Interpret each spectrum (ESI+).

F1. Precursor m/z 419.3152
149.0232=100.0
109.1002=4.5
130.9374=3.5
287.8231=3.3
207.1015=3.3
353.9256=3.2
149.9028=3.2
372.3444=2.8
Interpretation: C26H43O4+; most likely C26H42O4 as [M+H]+. No structure assigned. (p = 0.86). Eluted at 2450 s.
Peak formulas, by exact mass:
109.1002: C8H13+
149.0232: C8H5O3+
Ranked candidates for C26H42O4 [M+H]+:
Diisononyl phthalate, CC(C)CCCCCCOC(=O)c1ccccc1C(=O)OCCCCCCC(C)C 0.30
Octyl decyl phthalate, CCCCCCCCCCOC(=O)c1ccccc1C(=O)OCCCCCCCC 0.06
2-O-(5-methylhexyl) 1-O-undecyl benzene-1,2-dicarboxylate, CCCCCCCCCCCOC(=O)c1ccccc1C(=O)OCCCCC(C)C 0.05
2-O-butan-2-yl 1-O-tetradecyl benzene-1,2-dicarboxylate, CCCCCCCCCCCCCCOC(=O)c1ccccc1C(=O)OC(C)CC 0.05
1-O-dodecyl 2-O-(4-methylpentyl) benzene-1,2-dicarboxylate, CCCCCCCCCCCCOC(=O)c1ccccc1C(=O)OCCCC(C)C 0.05
something else 0.49

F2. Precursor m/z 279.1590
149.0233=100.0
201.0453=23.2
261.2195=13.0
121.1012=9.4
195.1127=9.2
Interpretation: Tentatively Dibutyl phthalate, CCCCOC(=O)c1ccccc1C(=O)OCCCC or a related isomer (C16H22O4, [M+H]+). (p = 0.52). Eluted at 2456 s.
Peak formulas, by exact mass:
121.1012: C9H13+
149.0233: C8H5O3+
Ranked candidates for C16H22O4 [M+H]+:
Dibutyl phthalate, CCCCOC(=O)c1ccccc1C(=O)OCCCC 0.34
Diisobutyl phthalate, CC(C)COC(=O)c1ccccc1C(=O)OCC(C)C 0.09
Octyl hydrogen phthalate, CCCCCCCCOC(=O)c1ccccc1C(=O)O 0.05
something else 0.52

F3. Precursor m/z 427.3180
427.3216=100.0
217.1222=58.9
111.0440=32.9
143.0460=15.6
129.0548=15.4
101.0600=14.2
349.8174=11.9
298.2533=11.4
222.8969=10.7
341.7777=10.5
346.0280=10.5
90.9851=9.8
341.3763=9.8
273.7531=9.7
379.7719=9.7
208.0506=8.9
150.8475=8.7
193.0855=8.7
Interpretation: Small ions: 129.0548 C6H9O3+, 111.0440 C6H7O2+, 101.0600 C5H9O2+. Tentative formulas, best first: C26H44NaO3+ (44% of fragment height). Eluted at 2461 s.

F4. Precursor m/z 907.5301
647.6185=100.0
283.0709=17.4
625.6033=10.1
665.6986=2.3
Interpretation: Composition C47H81NaO13P+; not identified further. A better scan would help confirm this. Eluted at 2466 s.

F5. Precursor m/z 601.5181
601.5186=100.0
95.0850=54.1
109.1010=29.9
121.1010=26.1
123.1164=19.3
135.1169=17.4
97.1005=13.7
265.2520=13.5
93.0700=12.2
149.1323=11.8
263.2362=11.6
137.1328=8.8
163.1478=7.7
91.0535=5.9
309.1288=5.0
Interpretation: C39H69O4+; most likely C39H70O5 as [M+H-H2O]+. No structure assigned. (p = 0.80). Eluted at 2476 s.
Peak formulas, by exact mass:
91.0535: C7H7+
93.0700: C7H9+
95.0850: C7H11+
97.1005: C7H13+
109.1010: C8H13+
121.1010: C9H13+
123.1164: C9H15+
135.1169: C10H15+
137.1328: C10H17+
149.1323: C11H17+
163.1478: C12H19+
263.2362: C18H31O+
265.2520: C18H33O+
601.5186: C39H69O4+ (precursor)

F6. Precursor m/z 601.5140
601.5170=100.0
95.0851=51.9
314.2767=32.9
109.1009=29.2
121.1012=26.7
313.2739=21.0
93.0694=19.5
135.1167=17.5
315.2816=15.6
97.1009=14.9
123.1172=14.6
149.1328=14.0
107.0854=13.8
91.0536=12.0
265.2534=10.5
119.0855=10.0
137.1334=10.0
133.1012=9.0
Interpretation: Small ions: 149.1328 C11H17+, 135.1167 C10H15+, 133.1012 C10H13+, 123.1172 C9H15+, 121.1012 C9H13+, 119.0855 C9H11+, 109.1009 C8H13+, 107.0854 C8H11+, 97.1009 C7H13+, 95.0851 C7H11+, 93.0694 C7H9+, 91.0536 C7H7+. Eluted at 2535 s.

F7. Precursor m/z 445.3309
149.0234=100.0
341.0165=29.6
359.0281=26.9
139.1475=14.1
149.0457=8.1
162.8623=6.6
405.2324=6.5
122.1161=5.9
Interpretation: C28H45O4+; most likely C28H44O4 as [M+H]+. No structure assigned. (p = 0.82). Eluted at 2547 s.
Peak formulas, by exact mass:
139.1475: C10H19+
149.0234: C8H5O3+
Ranked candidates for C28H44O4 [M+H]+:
CCCCCCC=CCCOC(=O)c1ccccc1C(=O)OCCCCCCCCCC (in silico) 0.11
something else 0.89

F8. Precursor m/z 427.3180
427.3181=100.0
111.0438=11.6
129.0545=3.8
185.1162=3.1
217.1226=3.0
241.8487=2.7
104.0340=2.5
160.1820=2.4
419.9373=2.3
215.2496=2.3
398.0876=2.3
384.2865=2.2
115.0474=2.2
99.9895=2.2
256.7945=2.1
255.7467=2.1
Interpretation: Small ions: 129.0545 C6H9O3+, 111.0438 C6H7O2+, 104.0340 C3H6NO3+. Eluted at 2555 s.

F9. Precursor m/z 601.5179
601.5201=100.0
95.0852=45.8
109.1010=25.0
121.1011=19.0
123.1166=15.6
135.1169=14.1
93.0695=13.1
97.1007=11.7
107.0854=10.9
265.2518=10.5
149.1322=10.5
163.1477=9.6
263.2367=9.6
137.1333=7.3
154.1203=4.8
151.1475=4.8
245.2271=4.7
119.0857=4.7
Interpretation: C39H69O4+; most likely C39H70O5 as [M+H-H2O]+. No structure assigned. (p = 0.82). Eluted at 2599 s.
Peak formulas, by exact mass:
93.0695: C7H9+
95.0852: C7H11+
97.1007: C7H13+
107.0854: C8H11+
109.1010: C8H13+
119.0857: C9H11+
121.1011: C9H13+
123.1166: C9H15+
135.1169: C10H15+
149.1322: C11H17+
151.1475: C11H19+
163.1477: C12H19+
245.2271: C18H29+
263.2367: C18H31O+
265.2518: C18H33O+
601.5201: C39H69O4+ (precursor)

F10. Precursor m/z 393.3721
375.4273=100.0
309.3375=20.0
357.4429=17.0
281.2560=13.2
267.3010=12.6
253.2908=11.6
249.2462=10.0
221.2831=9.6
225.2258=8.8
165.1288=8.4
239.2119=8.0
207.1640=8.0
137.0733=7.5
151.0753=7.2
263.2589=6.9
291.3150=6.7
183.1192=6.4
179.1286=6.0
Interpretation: Best ion formula, uncertain: C26H49O2+. A better scan would help confirm this. Much of the strong signal is not assigned to this ion. Eluted at 2603 s.

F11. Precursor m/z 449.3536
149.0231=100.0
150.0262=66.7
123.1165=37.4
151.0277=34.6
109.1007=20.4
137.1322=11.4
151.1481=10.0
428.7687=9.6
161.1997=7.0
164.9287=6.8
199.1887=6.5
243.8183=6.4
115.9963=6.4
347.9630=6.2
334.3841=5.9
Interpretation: Small ions: 151.1481 C11H19+, 137.1322 C10H17+, 123.1165 C9H15+, 109.1007 C8H13+. Eluted at 2641 s.

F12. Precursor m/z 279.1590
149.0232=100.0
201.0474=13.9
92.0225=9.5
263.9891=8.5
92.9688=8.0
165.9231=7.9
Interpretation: C16H23O4+; most likely C16H22O4 as [M+H]+. No structure assigned. A better scan would help confirm this. (p = 0.73). Eluted at 2644 s.
Peak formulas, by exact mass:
149.0232: C8H5O3+
Ranked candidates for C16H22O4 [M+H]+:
Dibutyl phthalate, CCCCOC(=O)c1ccccc1C(=O)OCCCC 0.27
Diisobutyl phthalate, CC(C)COC(=O)c1ccccc1C(=O)OCC(C)C 0.07
Octyl hydrogen phthalate, CCCCCCCCOC(=O)c1ccccc1C(=O)O 0.06
something else 0.60

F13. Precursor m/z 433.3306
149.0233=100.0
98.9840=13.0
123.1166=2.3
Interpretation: Best ion formula, uncertain: C27H45O4+. (p = 0.58). Eluted at 2651 s.
Peak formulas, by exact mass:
149.0233: C8H5O3+
Ranked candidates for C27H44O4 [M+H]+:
2-O-decyl 1-O-nonyl benzene-1,2-dicarboxylate, CCCCCCCCCCOC(=O)c1ccccc1C(=O)OCCCCCCCCC 0.16
something else 0.84

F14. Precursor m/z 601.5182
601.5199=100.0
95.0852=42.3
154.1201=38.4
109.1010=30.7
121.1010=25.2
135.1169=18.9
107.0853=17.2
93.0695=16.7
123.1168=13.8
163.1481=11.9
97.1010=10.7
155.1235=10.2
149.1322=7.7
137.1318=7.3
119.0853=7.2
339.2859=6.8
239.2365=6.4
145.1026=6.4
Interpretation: Best ion formula, uncertain: C39H69O4+. Eluted at 2676 s.
Peak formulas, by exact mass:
93.0695: C7H9+
95.0852: C7H11+
97.1010: C7H13+
107.0853: C8H11+
109.1010: C8H13+
119.0853: C9H11+
121.1010: C9H13+
123.1168: C9H15+
135.1169: C10H15+
137.1318: C10H17+
149.1322: C11H17+
163.1481: C12H19+
239.2365: C16H31O+
601.5199: C39H69O4+ (precursor)

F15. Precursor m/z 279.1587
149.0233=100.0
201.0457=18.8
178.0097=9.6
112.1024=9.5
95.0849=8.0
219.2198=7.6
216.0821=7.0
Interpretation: C16H23O4+; most likely C16H22O4 as [M+H]+. No structure assigned. Likely class: Benzene and substituted derivatives. A better scan would help confirm this. (p = 0.73). Eluted at 2711 s.
Peak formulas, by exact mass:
95.0849: C7H11+
149.0233: C8H5O3+
Ranked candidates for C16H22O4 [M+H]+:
Diisobutyl phthalate, CC(C)COC(=O)c1ccccc1C(=O)OCC(C)C 0.27
Octyl hydrogen phthalate, CCCCCCCCOC(=O)c1ccccc1C(=O)O 0.07
Dibutyl phthalate, CCCCOC(=O)c1ccccc1C(=O)OCCCC 0.06
2-Methyl butyl propyl phthalate, CCCOC(=O)c1ccccc1C(=O)OCC(C)CC 0.03
something else 0.57

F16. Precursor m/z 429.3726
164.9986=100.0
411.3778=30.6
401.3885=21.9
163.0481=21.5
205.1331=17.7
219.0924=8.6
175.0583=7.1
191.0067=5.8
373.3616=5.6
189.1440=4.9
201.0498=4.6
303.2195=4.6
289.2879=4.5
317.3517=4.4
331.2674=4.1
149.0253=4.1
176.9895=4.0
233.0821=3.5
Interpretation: Composition C29H49O2+; not identified further. A better scan would help confirm this. Much of the strong signal is not assigned to this ion. Eluted at 2722 s.

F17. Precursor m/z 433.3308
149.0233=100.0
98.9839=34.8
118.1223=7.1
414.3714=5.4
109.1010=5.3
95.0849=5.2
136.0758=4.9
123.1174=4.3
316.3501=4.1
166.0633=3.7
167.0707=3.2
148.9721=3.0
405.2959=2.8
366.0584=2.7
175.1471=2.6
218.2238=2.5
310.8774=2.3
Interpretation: Best ion formula, uncertain: C27H45O4+. (p = 0.58). Eluted at 2722 s.
Peak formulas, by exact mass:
95.0849: C7H11+
109.1010: C8H13+
123.1174: C9H15+
149.0233: C8H5O3+
Ranked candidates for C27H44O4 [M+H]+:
2-O-decyl 1-O-nonyl benzene-1,2-dicarboxylate, CCCCCCCCCCOC(=O)c1ccccc1C(=O)OCCCCCCCCC 0.16
something else 0.84

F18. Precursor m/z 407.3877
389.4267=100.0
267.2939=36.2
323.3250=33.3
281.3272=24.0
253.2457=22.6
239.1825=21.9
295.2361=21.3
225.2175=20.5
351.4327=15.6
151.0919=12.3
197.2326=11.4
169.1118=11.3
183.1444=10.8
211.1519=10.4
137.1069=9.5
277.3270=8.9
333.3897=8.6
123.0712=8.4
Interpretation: Composition C27H51O2+; not identified further. A better scan would help confirm this. Much of the strong signal is not assigned to this ion. Eluted at 2745 s.

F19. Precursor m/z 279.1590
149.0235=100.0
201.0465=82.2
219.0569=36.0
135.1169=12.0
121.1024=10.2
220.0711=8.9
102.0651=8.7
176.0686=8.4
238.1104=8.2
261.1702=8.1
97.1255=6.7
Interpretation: Composition C16H23O4+; not identified further. A better scan would help confirm this. Eluted at 2780 s.

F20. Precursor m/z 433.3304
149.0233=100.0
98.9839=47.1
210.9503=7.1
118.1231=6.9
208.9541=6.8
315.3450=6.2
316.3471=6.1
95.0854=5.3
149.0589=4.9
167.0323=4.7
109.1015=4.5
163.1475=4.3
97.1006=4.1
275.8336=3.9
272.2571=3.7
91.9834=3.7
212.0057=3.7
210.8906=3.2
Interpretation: Best ion formula, uncertain: C27H45O4+. (p = 0.58). Eluted at 2796 s.
Peak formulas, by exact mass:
95.0854: C7H11+
97.1006: C7H13+
109.1015: C8H13+
149.0233: C8H5O3+
149.0589: C9H9O2+
163.1475: C12H19+
Ranked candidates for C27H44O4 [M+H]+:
2-O-decyl 1-O-nonyl benzene-1,2-dicarboxylate, CCCCCCCCCCOC(=O)c1ccccc1C(=O)OCCCCCCCCC 0.16
something else 0.84

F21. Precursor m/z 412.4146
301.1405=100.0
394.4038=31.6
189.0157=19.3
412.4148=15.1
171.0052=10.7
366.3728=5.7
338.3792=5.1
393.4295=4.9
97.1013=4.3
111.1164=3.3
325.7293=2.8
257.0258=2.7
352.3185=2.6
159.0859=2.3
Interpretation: Best ion formula, uncertain: C26H54NO2+. A better scan would help confirm this. Much of the strong signal is not assigned to this ion. Eluted at 2798 s.

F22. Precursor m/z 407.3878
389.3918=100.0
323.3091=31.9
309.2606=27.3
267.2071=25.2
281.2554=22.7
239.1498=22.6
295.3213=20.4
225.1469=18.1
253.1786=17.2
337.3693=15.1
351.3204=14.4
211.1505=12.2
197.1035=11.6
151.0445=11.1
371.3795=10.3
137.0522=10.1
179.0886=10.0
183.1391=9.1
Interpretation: Composition C27H51O2+; not identified further. A better scan would help confirm this. Much of the strong signal is not assigned to this ion. Eluted at 2814 s.

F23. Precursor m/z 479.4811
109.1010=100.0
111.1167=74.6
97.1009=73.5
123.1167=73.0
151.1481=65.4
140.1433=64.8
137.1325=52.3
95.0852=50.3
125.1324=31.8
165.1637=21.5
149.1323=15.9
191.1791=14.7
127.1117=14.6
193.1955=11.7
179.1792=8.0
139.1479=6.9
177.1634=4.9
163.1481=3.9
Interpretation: Small ions: 165.1637 C12H21+, 151.1481 C11H19+, 149.1323 C11H17+, 140.1433 C9H18N+, 139.1479 C10H19+, 137.1325 C10H17+, 127.1117 C8H15O+, 125.1324 C9H17+, 123.1167 C9H15+, 111.1167 C8H15+, 109.1010 C8H13+, 97.1009 C7H13+, 95.0852 C7H11+. Eluted at 2815 s.

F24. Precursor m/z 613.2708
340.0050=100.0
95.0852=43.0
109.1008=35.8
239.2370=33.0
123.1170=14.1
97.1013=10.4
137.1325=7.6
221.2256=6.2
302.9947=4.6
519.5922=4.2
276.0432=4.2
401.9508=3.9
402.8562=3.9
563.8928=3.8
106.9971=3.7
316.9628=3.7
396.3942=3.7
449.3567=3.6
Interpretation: Small ions: 137.1325 C10H17+, 123.1170 C9H15+, 109.1008 C8H13+, 97.1013 C7H13+, 95.0852 C7H11+. Eluted at 2817 s.

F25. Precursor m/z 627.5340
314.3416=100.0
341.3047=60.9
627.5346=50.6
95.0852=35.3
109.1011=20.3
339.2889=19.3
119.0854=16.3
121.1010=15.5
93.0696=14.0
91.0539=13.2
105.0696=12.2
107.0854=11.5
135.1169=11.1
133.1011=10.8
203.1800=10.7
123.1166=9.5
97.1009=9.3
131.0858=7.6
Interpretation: Best ion formula, uncertain: C41H71O4+. (p = 0.51). Eluted at 2842 s.
Peak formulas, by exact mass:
91.0539: C7H7+
93.0696: C7H9+
95.0852: C7H11+
97.1009: C7H13+
105.0696: C8H9+
107.0854: C8H11+
109.1011: C8H13+
119.0854: C9H11+
121.1010: C9H13+
123.1166: C9H15+
131.0858: C10H11+
133.1011: C10H13+
135.1169: C10H15+
203.1800: C15H23+
339.2889: C21H39O3+
341.3047: C21H41O3+
627.5346: C41H71O4+ (precursor)

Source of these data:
Organism or sample type: Homo sapiens
Acquired on: LTQ Orbitrap Velos
Preparation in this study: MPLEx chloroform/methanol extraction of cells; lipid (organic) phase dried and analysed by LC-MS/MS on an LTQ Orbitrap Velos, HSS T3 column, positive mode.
This injection: material: primary lung fibroblasts; method: lipidomics LC-MS/MS, positive mode, HSS T3, LTQ Orbitrap Velos; treatment: icMERS-CoV infection; time: 12 h
Project: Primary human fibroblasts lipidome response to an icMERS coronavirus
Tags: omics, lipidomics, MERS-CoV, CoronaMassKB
